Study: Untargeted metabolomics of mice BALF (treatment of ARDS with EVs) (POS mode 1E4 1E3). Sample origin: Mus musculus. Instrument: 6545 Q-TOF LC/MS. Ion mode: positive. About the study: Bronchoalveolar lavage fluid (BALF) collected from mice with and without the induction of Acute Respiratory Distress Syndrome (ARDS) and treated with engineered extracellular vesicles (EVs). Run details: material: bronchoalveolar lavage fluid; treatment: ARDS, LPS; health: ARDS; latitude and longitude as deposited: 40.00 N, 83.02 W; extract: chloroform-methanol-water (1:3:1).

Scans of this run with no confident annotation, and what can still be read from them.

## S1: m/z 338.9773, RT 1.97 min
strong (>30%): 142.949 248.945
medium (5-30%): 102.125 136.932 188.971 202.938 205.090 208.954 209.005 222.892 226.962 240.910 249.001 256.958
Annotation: Likely inorganic or metal-containing ion.

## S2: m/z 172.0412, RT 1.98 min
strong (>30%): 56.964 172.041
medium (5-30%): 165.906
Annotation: Tentative composition C5H11NNaO2S+. Another ion of the same compound would help confirm this. Much of the strong signal is not assigned to this ion.

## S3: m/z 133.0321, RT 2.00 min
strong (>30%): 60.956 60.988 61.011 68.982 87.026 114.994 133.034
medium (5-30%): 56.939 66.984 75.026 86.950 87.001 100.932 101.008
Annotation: Likely formula C5H8O2S ([M+H]+, ion C5H9O2S+). Much of the strong signal is not assigned to this ion.
